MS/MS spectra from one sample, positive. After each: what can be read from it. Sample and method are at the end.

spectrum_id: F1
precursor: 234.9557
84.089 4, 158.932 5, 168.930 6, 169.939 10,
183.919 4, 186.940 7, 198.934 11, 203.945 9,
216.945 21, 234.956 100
Reads as inorganic or metal-containing ion. (p = 0.80). RT 75 s.

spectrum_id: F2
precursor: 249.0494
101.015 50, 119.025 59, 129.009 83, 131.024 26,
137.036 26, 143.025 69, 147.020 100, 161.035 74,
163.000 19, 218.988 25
Likely calcium adduct ion: CaC11H14N2Cl+. (p = 0.58). RT 22 s.

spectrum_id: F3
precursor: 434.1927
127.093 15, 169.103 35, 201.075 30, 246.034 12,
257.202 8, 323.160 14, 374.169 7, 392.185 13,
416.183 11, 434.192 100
Losses from the precursor: H2O to 416.183, C2H2O to 392.185. Ion C17H32N5O4S2+, likely [M+H]+ of C17H31N5O4S2; structure open. This scan alone may not settle the call. (p = 0.76). RT 43 s.

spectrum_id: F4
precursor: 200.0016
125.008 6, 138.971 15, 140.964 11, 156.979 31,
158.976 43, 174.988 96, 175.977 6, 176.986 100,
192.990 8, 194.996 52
Reads as inorganic or metal-containing ion. (p = 0.80). RT 5 s.

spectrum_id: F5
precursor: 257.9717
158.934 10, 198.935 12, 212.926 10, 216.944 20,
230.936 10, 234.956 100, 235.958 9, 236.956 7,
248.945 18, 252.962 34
Reads as inorganic or metal-containing ion. (p = 0.80). RT 5 s.

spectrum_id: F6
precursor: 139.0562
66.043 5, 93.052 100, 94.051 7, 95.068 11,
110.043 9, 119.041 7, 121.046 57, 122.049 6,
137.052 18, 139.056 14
Losses from the precursor: H2O to 121.046, CH2O2 to 93.052. RT 24 s.

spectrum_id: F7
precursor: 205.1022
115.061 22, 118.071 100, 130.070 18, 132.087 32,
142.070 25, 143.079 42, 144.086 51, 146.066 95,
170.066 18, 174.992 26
Losses from the precursor: H2O + NH3 to 170.066, C2H5NO2 to 130.070. RT 93 s.

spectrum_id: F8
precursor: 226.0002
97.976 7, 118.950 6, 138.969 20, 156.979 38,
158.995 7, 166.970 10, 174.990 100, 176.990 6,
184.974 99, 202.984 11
Reads as inorganic or metal-containing ion. (p = 0.80). RT 8 s.

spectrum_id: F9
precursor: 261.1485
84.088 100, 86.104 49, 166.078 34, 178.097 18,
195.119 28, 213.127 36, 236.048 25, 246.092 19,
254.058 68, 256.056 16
Unassigned. RT 35 s.

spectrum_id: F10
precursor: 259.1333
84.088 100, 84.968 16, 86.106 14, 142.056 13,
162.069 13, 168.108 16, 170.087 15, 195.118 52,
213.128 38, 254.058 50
Losses from the precursor: CH2O2 to 213.128, CH2O2 + H2O to 195.118. RT 29 s.

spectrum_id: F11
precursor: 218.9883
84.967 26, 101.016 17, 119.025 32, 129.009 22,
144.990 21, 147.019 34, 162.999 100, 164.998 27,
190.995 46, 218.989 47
Losses from the precursor: CO to 190.995. RT 20 s.

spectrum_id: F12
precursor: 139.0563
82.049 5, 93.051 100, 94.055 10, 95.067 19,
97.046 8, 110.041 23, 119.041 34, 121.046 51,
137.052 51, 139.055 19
Losses from the precursor: H2O to 121.046, CO2 to 95.067, CH2O2 to 93.051. RT 28 s.

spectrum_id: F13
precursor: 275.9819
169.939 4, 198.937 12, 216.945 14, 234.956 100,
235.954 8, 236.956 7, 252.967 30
Reads as inorganic or metal-containing ion. (p = 0.80). RT 8 s.

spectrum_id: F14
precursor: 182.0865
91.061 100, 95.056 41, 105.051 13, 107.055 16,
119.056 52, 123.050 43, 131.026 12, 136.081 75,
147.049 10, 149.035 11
Losses from the precursor: CH2O2 to 136.081, C2H5NO2 to 107.055. RT 24 s.

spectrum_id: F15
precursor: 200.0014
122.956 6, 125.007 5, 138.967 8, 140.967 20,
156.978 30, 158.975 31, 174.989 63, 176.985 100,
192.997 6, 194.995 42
Reads as inorganic or metal-containing ion. (p = 0.80). RT 62 s.

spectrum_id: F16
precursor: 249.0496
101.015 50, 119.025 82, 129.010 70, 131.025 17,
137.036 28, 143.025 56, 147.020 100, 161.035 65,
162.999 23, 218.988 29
Likely calcium adduct ion: CaC11H14N2Cl+. (p = 0.58). RT 18 s.

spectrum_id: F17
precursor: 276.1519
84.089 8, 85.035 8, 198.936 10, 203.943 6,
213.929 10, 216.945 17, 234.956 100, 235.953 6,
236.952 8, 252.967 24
Reads as inorganic or metal-containing ion. (p = 0.80). RT 51 s.

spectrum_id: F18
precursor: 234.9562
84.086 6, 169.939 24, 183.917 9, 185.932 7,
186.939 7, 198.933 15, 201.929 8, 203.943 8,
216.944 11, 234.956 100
Reads as inorganic or metal-containing ion. (p = 0.80). RT 55 s.

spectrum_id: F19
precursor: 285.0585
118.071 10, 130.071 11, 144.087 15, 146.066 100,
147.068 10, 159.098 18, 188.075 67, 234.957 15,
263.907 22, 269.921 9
Ion formula C11H13N2O5S+; adduct and structure open. Some main peaks are unassigned, so the spectrum may be mixed. RT 65 s.

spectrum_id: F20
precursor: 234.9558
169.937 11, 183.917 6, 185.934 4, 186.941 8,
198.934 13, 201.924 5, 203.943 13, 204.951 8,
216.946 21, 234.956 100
Reads as inorganic or metal-containing ion. (p = 0.80). RT 3 s.

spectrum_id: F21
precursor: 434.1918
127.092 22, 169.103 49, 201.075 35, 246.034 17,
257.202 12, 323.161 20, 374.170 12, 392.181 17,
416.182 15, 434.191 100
Losses from the precursor: H2O to 416.182, C2H2O to 392.181, C2H4O2 to 374.170. Ion C17H32N5O4S2+, likely [M+H]+ of C17H31N5O4S2; structure open. This scan alone may not settle the call. (p = 0.79). RT 45 s.

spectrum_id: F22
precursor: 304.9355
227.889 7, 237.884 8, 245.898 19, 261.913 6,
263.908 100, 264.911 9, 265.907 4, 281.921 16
Reads as inorganic or metal-containing ion. (p = 0.80). RT 5 s.

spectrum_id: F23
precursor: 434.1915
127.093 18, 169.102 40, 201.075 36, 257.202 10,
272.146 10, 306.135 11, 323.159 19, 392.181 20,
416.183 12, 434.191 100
Losses from the precursor: H2O to 416.183, C2H2O to 392.181. Ion C17H32N5O4S2+, likely [M+H]+ of C17H31N5O4S2; structure open. This scan alone may not settle the call. (p = 0.81). RT 52 s.

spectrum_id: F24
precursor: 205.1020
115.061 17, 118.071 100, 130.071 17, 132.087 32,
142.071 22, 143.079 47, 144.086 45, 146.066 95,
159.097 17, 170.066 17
Losses from the precursor: H2O + NH3 to 170.066, CH2O2 to 159.097, C2H5NO2 to 130.071. RT 95 s.

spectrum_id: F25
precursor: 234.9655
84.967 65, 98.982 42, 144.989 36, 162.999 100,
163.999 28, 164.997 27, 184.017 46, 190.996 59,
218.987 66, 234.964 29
Unassigned. RT 23 s.

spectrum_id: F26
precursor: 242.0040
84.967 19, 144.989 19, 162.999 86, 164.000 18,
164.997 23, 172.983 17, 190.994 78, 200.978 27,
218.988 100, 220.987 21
Reads as inorganic or metal-containing ion. (p = 0.80). RT 19 s.

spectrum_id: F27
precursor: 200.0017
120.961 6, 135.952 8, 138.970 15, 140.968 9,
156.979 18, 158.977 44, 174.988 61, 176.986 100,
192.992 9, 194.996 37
Reads as inorganic or metal-containing ion. (p = 0.80). RT 57 s.

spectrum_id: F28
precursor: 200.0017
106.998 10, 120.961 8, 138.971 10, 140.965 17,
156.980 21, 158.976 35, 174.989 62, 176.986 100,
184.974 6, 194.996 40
Reads as inorganic or metal-containing ion. (p = 0.80). RT 78 s.

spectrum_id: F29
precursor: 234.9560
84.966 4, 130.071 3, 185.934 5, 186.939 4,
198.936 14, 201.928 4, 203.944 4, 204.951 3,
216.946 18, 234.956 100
Reads as inorganic or metal-containing ion. (p = 0.80). RT 83 s.

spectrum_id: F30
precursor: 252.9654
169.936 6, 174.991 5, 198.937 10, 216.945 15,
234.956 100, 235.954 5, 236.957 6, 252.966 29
Reads as inorganic or metal-containing ion. (p = 0.80). RT 2 s.

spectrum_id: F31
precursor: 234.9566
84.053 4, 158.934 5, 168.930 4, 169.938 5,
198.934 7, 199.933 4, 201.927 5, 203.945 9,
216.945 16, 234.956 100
Reads as inorganic or metal-containing ion. (p = 0.80). RT 73 s.

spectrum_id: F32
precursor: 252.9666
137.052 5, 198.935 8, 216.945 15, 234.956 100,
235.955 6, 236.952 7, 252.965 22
Reads as inorganic or metal-containing ion. (p = 0.80). RT 64 s.

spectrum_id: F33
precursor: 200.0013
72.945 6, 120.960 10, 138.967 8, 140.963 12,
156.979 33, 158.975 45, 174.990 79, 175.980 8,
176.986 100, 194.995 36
Reads as inorganic or metal-containing ion. (p = 0.80). RT 68 s.

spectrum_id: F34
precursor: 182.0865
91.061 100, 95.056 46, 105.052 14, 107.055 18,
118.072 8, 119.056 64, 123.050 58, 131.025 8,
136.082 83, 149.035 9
Losses from the precursor: CH2O2 to 136.082, C2H5NO2 to 107.055. RT 27 s.

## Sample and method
Organism: Mus musculus
Acquired on: impact
Sample metadata: material: feces; time: day 35 post-infection; latitude and longitude as deposited: 32.84 N, 117.26 W; method: LC-MS C18 positive ESI, maXis Impact; extract: 50% methanol; health: Chagas disease (infected); treatment: Trypanosoma cruzi infection (CL+Luc); infection phase: post
